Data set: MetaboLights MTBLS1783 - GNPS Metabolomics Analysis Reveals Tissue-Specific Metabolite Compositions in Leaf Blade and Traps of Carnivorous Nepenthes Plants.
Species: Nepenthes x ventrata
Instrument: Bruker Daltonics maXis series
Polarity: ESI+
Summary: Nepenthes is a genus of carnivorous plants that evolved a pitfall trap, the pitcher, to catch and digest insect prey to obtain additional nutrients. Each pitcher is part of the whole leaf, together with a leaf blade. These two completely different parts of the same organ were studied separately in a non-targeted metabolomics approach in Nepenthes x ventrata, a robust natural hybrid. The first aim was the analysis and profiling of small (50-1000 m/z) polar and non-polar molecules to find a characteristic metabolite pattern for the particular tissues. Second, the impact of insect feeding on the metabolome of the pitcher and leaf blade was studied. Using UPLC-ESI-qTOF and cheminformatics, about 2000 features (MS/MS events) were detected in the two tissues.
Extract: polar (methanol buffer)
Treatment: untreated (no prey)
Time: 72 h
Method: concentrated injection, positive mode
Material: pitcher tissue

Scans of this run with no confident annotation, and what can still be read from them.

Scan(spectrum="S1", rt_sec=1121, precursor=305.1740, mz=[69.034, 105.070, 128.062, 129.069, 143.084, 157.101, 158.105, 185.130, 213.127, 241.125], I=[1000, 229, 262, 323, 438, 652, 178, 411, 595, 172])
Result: Tentative composition C18H25O4+.
Assigned peaks: 69.034 C4H5O+ | 105.070 C8H9+ | 128.062 C10H8+• | 129.069 C10H9+ | 157.101 C12H13+ | 213.127 C15H17O+

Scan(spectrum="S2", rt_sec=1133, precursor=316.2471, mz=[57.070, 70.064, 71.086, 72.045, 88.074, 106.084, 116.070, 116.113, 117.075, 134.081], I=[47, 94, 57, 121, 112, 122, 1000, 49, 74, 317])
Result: Composition C17H34NO4+; not identified further. This scan alone may not settle the call.
Assigned peaks: 57.070 C4H9+ | 71.086 C5H11+ | 72.045 C3H6NO+ | 116.070 C5H10NO2+ | 134.081 C5H12NO3+

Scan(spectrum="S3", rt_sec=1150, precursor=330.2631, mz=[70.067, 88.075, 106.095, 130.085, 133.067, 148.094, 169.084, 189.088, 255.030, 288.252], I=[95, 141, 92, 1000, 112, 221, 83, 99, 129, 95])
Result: Ion C18H36NO4+, likely [M+H]+ of C18H35NO4; structure open.
Candidates for C18H35NO4 [M+H]+, with the chance of each: 3-[dodecanoyl(3-hydroxypropyl)amino]propanoic acid, CCCCCCCCCCCC(=O)N(CCCO)CCC(=O)O: 0.11 | 2-[dodecanoyl(2-hydroxyethyl)amino]ethyl acetate, CCCCCCCCCCCC(=O)N(CCO)CCOC(C)=O: 0.09 | 3-[dodecanoyl(2-hydroxypropyl)amino]propanoic acid, CCCCCCCCCCCC(=O)N(CCC(=O)O)CC(C)O: 0.04 | none of these: 0.76
Assigned peaks: 88.075 C4H10NO+ | 130.085 C6H12NO2+ | 288.252 C16H34NO3+

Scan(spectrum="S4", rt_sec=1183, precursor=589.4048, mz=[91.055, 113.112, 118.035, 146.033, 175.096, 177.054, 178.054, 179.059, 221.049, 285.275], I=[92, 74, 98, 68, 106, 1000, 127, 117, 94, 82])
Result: Tentative composition C35H57O7+. This scan alone may not settle the call.
Candidates for C35H56O7 [M+H]+, with the chance of each: COc1cc(C=CC(=O)OCC2COC(=O)CCCCCCCCCCCCCCCCCCCCCO2)ccc1O: 0.29 | none of these: 0.71
Assigned peaks: 91.055 C7H7+ | 175.096 C8H15O4+ | 177.054 C10H9O3+

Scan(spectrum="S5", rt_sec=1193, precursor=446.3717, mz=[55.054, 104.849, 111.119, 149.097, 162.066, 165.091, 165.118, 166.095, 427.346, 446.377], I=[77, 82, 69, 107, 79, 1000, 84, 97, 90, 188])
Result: Fragments with one fitting formula: 149.097 C10H13O+, 55.054 C4H7+. Tentative formulas, best first: C27H48N3O2+ (47% of fragment height). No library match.

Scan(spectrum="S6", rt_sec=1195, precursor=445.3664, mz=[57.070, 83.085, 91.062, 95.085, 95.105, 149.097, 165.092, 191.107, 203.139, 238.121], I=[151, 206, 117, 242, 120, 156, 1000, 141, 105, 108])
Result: Tentative composition C29H49O3+.

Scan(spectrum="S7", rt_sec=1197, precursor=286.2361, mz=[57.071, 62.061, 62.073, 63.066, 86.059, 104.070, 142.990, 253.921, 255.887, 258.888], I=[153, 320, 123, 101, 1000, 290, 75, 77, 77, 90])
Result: Ion C16H32NO3+, likely [M+H]+ of C16H31NO3; structure open. This scan alone may not settle the call.
Candidates for C16H31NO3 [M+H]+, with the chance of each: GABA-C12:0, CCCCCCCCCCCC(=O)NCCCC(=O)O: 0.12 | none of these: 0.88
Assigned peaks: 57.071 C4H9+ | 62.061 C2H8NO+ | 86.059 C4H8NO+ | 104.070 C4H10NO2+

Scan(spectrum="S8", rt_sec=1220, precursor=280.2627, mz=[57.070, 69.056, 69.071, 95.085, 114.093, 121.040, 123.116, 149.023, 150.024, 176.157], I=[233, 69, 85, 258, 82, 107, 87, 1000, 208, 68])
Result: Tentative composition C18H34NO+. Some main peaks are unassigned, so the spectrum may be mixed.

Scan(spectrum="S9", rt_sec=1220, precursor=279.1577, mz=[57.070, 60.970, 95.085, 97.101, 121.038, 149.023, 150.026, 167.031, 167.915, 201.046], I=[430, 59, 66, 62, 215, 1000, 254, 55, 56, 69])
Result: Ion C16H23O4+, likely [M+H]+ of C16H22O4; structure open. This scan alone may not settle the call.
Candidates for C16H22O4 [M+H]+, with the chance of each: O=C1CCC2(CC1)OOC1(O2)C2CC3CC(C2)CC1C3: 0.13 | Dibutyl phthalate, CCCCOC(=O)c1ccccc1C(=O)OCCCC: 0.12 | Diisobutyl phthalate, CC(C)COC(=O)c1ccccc1C(=O)OCC(C)C: 0.08 | none of these: 0.67
Assigned peaks: 57.070 C4H9+ | 95.085 C7H11+ | 97.101 C7H13+ | 149.023 C8H5O3+

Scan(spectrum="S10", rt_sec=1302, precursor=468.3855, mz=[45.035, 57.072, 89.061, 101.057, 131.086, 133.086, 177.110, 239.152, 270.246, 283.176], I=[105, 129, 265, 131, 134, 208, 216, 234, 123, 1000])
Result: Tentative composition C24H54NO7+.

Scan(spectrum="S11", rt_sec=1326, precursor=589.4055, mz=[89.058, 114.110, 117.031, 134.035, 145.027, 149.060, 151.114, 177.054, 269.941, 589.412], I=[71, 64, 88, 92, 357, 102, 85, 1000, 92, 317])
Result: Tentative composition C35H57O7+. This scan alone may not settle the call.
Candidates for C35H56O7 [M+H]+, with the chance of each: COc1cc(C=CC(=O)OCC2COC(=O)CCCCCCCCCCCCCCCCCCCCCO2)ccc1O: 0.30 | none of these: 0.70
Assigned peaks: 149.060 C9H9O2+ | 177.054 C10H9O3+ | 589.412 C35H57O7+ precursor

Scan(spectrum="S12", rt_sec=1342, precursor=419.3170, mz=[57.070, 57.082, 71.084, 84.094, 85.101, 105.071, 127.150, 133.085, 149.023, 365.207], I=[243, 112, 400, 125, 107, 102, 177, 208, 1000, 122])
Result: Fragments with one fitting formula: 85.101 C6H13+, 57.070 C4H9+. No confident formula. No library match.

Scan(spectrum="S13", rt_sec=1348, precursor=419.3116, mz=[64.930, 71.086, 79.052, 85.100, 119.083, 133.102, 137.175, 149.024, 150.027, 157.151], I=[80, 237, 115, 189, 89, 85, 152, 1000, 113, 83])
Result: Composition C26H43O4+; not identified further. This scan alone may not settle the call.

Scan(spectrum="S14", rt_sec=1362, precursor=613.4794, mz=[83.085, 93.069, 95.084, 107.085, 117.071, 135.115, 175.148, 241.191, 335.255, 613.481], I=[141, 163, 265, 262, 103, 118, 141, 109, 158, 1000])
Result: Tentative composition C39H65O5+.

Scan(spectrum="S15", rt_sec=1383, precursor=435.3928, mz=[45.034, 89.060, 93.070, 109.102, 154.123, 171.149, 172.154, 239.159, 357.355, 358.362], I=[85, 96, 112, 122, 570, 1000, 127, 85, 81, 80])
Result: Tentative composition C27H51N2O2+.
Assigned peaks: 45.034 C2H5O+ | 93.070 C7H9+ | 109.102 C8H13+ | 154.123 C9H16NO+ | 171.149 C9H19N2O+
